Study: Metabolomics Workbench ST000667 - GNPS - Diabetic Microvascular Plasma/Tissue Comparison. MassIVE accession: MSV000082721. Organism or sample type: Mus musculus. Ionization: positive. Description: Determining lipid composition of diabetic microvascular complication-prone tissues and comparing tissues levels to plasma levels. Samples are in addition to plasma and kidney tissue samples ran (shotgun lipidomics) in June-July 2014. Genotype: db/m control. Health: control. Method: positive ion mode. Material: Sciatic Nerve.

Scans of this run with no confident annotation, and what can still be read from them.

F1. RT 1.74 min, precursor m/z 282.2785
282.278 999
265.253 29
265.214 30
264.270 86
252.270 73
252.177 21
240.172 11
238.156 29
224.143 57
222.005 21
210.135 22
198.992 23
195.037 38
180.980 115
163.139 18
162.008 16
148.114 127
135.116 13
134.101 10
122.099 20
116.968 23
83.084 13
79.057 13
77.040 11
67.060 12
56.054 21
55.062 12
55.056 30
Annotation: Ion formula C18H36NO+; adduct and structure open.

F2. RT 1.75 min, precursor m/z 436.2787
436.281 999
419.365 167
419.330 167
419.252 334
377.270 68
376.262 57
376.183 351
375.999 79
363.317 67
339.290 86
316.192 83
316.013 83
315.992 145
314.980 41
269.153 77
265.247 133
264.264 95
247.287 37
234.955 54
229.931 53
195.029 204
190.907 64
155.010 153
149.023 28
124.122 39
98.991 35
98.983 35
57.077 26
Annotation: Tentative composition C21H43NO6P+.

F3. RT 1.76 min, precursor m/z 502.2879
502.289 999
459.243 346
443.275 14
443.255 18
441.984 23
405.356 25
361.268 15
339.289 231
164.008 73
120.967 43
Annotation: Ion formula C23H46NNaO7P+; adduct and structure open. Another ion of the same compound would help confirm this.

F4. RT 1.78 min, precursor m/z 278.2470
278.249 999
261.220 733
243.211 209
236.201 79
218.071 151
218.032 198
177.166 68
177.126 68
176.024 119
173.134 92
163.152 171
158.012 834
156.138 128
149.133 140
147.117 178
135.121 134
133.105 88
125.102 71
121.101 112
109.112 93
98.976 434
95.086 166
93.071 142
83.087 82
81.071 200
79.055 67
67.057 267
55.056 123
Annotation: Tentative composition C18H32NO+.

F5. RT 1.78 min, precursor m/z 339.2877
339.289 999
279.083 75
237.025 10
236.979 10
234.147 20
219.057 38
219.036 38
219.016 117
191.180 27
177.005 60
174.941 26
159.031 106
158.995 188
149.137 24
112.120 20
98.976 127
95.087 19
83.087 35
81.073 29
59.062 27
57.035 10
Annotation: Small ions: 83.087 C6H11+, 57.035 C3H5O+. No confident formula. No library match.

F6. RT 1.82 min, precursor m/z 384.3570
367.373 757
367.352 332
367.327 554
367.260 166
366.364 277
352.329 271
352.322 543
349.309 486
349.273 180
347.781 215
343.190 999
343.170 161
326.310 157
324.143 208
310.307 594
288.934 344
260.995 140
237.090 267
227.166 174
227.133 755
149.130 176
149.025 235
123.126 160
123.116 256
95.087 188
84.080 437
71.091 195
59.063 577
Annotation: Small ions: 95.087 C7H11+, 84.080 C5H10N+. No confident formula. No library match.

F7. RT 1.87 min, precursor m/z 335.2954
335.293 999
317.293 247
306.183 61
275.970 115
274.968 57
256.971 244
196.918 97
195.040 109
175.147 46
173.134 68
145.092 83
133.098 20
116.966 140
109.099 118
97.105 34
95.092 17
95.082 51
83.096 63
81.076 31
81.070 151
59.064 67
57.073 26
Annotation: Tentative composition C22H39O2+. A better scan would help confirm this.

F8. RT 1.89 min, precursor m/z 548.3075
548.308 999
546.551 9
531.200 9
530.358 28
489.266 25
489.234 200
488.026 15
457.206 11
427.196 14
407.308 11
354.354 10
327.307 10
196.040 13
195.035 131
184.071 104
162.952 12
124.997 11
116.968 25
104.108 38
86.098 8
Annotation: Mass differences fit C3H9N to 489.234. Small ions: 104.108 C5H14NO+. No confident formula. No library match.

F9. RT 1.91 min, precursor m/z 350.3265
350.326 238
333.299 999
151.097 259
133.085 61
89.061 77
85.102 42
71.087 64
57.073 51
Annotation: [M+NH4]+ of C19H40O4; a weak lead is 2-[2-(2-tridecoxyethoxy)ethoxy]ethanol, CCCCCCCCCCCCCOCCOCCOCCO or something close to it. Confidence 0.51.
Possible structures for C19H40O4 [M+NH4]+ (probability): 2-[2-(2-tridecoxyethoxy)ethoxy]ethanol, CCCCCCCCCCCCCOCCOCCOCCO (35%); 2-[2-[2-(11-methyldodecoxy)ethoxy]ethoxy]ethanol, CC(C)CCCCCCCCCCOCCOCCOCCO (5%); not listed (60%)
Assigned peaks: 85.102 C6H13+; 151.097 C6H15O4+; 333.299 C19H41O4+ (loss of NH3); 350.326 C19H44NO4+ (precursor)

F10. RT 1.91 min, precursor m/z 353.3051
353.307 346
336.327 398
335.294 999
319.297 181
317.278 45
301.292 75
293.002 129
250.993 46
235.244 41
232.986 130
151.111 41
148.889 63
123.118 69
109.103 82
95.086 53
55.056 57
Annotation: Tentative composition C22H41O3+. The call may need more than this one scan. Confidence 0.54.
Assigned peaks: 95.086 C7H11+; 151.111 C10H15O+; 335.294 C22H39O2+ (loss of H2O); 353.307 C22H41O3+ (precursor)

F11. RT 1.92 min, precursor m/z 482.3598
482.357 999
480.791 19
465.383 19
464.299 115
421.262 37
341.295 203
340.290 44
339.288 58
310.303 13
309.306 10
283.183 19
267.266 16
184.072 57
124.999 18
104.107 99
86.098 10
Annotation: Tentatively the lipid LPC O-16:0 (C24H52NO6P, [M+H]+). Confidence 0.67.
Assigned peaks: 104.107 C5H14NO+; 124.999 C2H6O4P+; 184.072 C5H15NO4P+; 339.288 C21H39O3+; 482.357 C24H53NO6P+ (precursor)

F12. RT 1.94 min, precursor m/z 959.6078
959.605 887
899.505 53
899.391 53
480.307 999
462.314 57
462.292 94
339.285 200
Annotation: Tentative composition C46H93N2O14P2+. Likely class: Glycerophospholipids. Confidence 0.85.
Assigned peaks: 480.307 C23H47NO7P+; 959.605 C46H93N2O14P2+ (precursor)

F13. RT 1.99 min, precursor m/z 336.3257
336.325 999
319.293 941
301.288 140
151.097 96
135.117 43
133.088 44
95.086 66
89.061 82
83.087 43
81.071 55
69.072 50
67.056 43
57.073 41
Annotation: Tentative composition C22H42NO+.

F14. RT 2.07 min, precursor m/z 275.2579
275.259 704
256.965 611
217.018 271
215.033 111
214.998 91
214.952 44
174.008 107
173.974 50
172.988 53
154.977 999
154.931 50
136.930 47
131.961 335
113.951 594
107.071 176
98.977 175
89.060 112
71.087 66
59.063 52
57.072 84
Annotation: Tentative composition C16H35O3+. Much of the strong signal is not assigned to this ion.

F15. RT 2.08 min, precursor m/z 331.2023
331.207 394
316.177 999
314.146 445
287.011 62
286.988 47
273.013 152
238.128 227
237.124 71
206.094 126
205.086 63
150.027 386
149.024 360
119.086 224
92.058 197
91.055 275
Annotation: Tentative composition C24H27O+. Another ion of the same compound would help confirm this. Much of the strong signal is not assigned to this ion.

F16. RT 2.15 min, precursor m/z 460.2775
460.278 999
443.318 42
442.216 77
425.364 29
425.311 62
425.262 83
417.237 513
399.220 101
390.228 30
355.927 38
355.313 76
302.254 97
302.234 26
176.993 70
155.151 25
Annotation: Probably LPE O-16:1, C21H44NO6P, as [M+Na]+. Another ion of the same compound would help confirm this. Confidence 0.87.
Assigned peaks: 176.993 C3H7NaO5P+; 417.237 C19H39NaO6P+ (loss of C2H5N); 460.278 C21H44NNaO6P+ (precursor)

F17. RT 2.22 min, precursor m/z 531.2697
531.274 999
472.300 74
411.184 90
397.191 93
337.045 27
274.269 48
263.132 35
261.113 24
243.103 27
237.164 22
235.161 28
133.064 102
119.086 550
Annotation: Tentative composition C33H39O6+. Another ion of the same compound would help confirm this. Confidence 0.82.
Assigned peaks: 119.086 C9H11+; 133.064 C9H9O+; 237.164 C18H21+; 243.103 C15H15O3+; 261.113 C15H17O4+; 531.274 C33H39O6+ (precursor)

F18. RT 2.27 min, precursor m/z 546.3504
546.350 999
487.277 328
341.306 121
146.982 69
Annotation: Probably LPC 18:0, C26H54NO7P, as [M+Na]+. Confidence 0.74.
Assigned peaks: 146.982 C2H5NaO4P+; 341.306 C21H41O3+; 487.277 C23H45NaO7P+ (loss of C3H9N); 546.350 C26H54NNaO7P+ (precursor)

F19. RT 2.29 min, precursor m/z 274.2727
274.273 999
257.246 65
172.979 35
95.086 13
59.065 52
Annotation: Ion formula C16H36NO2+; adduct and structure open.
